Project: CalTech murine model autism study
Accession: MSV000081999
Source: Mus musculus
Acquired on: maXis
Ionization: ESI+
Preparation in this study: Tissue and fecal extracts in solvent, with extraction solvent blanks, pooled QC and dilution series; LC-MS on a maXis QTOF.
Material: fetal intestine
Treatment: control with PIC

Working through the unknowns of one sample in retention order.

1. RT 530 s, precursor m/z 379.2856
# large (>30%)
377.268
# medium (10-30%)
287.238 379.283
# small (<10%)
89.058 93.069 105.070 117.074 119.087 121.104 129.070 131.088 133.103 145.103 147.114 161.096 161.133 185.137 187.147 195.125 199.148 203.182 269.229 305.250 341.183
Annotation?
Best ion formula, uncertain: C23H39O4+. This scan alone may not settle the call.

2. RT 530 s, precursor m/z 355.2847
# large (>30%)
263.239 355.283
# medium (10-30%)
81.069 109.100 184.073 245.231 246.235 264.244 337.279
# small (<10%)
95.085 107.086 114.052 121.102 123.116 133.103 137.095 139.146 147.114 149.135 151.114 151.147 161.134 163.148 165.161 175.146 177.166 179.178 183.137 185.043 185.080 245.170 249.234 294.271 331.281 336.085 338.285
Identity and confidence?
By mass alone: 163.148 C12H19+, 107.086 C8H11+. Formula: undetermined. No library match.

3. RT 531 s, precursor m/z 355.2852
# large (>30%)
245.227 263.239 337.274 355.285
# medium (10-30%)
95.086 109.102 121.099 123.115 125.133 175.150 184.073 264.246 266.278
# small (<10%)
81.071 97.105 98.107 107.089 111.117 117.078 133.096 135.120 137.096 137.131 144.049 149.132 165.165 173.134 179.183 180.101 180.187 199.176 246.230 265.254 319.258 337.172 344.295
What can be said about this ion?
Composition C21H39O4+; not identified further. This scan alone may not settle the call.

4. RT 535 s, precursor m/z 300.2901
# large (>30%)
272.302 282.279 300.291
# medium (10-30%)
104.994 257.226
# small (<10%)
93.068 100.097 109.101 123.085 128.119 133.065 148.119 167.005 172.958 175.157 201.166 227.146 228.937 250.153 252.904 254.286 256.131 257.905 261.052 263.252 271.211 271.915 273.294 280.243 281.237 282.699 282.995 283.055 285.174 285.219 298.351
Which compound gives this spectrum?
Composition C18H38NO2+; not identified further.

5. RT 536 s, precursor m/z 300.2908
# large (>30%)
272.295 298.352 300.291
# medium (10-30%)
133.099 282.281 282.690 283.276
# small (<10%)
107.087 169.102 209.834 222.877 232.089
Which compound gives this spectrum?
Ion C18H38NO2+, likely [M+H]+ of C18H37NO2; structure open.

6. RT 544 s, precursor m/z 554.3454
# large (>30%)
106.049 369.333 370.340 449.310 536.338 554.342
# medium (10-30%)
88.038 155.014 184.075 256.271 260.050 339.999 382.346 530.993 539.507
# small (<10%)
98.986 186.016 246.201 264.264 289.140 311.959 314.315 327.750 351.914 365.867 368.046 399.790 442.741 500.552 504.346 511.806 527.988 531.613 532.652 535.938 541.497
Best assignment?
Composition C26H53NO9P+; not identified further.

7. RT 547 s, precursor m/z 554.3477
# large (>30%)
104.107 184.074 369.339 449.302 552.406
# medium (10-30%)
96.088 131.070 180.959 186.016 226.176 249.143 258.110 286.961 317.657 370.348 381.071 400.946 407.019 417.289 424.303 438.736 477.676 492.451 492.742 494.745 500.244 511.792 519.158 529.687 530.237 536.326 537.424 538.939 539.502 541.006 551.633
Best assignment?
Composition C26H53NO9P+; not identified further. This scan alone may not settle the call.

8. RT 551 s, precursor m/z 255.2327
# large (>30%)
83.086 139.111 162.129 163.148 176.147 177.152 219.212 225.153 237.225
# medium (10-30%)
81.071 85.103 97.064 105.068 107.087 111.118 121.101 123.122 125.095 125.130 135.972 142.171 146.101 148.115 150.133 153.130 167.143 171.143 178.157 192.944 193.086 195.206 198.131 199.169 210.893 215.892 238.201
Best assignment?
Composition C16H31O2+; not identified further.

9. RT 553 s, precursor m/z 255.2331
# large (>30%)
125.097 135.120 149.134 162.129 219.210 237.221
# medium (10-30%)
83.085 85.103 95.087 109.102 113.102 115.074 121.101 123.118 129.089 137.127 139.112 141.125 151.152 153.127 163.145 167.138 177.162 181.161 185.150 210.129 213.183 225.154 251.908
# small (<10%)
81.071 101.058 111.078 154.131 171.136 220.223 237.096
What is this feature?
Composition C16H31O2+; not identified further.

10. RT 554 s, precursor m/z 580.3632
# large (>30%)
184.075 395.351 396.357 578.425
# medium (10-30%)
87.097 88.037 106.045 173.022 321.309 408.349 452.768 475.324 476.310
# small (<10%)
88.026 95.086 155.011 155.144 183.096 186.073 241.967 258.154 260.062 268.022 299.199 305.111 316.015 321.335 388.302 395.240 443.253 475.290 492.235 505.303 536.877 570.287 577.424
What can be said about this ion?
By mass alone: 155.144 C10H19O+, 95.086 C7H11+. Formula: undetermined. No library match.

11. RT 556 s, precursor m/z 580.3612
# large (>30%)
184.074 [C5H15NO4P+] 395.351 [C25H47O3+ (C3H8NO6P lost)] 578.418 580.359 [C28H55NO9P+ precursor]
# medium (10-30%)
104.108 [C5H14NO+] 396.347 [C24H46NO3+ (C4H9O6P lost)] 475.319 [C25H48O6P+ (C3H7NO3 lost)] 562.357
# small (<10%)
82.063 95.086 [C7H11+] 106.049 [C3H8NO3+] 123.124 155.012 173.027 176.028 180.956 183.042 204.087 [C8H14NO5+] 226.225 251.180 276.269 [C19H34N+] 313.202 397.352 408.341 417.290 446.800 450.757 469.170 476.317 536.410 545.430 557.320 560.415 571.856 575.982 578.353
Best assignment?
Likely the lipid LPS 22:1 (C28H54NO9P, [M+H]+).

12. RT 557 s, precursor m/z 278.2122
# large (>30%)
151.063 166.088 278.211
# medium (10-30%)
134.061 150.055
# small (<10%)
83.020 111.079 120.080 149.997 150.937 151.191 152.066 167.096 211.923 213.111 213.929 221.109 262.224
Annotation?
Composition C17H28NO2+; not identified further. This scan alone may not settle the call.

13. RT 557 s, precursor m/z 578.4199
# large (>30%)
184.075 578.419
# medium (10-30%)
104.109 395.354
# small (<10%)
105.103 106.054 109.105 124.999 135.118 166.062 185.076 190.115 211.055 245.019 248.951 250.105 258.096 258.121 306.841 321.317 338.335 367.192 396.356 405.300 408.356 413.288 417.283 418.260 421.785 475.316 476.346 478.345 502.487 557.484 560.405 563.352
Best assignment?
Composition C30H61NO7P+; not identified further.

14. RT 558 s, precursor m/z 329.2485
# large (>30%)
329.248 [C22H33O2+ precursor]
# medium (10-30%)
239.239
# small (<10%)
81.071 [C6H9+] 95.086 [C7H11+] 105.070 [C8H9+] 107.087 [C8H11+] 109.102 [C8H13+] 117.067 119.086 [C9H11+] 121.101 [C9H13+] 123.115 131.085 [C10H11+ (C12H22O2 lost)] 133.102 [C10H13+ (C12H20O2 lost)] 135.119 143.089 147.118 [C11H15+ (C11H18O2 lost)] 149.132 153.092 [C9H13O2+ (C13H20 lost)] 159.115 161.135 163.150 173.130 175.149 [C13H19+ (C9H14O2 lost)] 179.107 [C11H15O2+ (C11H18 lost)] 187.149 [C14H19+ (C8H14O2 lost)] 189.166 201.165 205.122 215.181 [C16H23+ (C6H10O2 lost)] 219.139 [C14H19O2+ (C8H14 lost)] 233.155 [C15H21O2+ (C7H12 lost)] 245.155 [C16H21O2+ (C6H12 lost)] 283.211 293.225 311.239 [C22H31O+ (H2O lost)] 313.275
What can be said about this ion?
Composition C22H33O2+; not identified further.

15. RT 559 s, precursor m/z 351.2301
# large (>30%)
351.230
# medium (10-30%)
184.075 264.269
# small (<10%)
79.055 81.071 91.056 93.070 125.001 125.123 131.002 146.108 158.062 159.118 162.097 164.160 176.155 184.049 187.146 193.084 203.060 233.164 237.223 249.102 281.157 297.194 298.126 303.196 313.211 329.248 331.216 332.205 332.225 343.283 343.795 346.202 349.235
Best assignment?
By mass alone: 159.118 C12H15+, 93.070 C7H9+. Formula: undetermined. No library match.

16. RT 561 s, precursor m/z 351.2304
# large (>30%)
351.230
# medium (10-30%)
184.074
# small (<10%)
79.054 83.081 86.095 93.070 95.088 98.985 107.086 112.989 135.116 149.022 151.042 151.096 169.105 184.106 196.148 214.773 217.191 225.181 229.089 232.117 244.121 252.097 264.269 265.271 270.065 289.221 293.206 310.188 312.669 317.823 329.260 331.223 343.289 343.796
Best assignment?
By mass alone: 107.086 C8H11+, 93.070 C7H9+. Formula: undetermined. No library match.
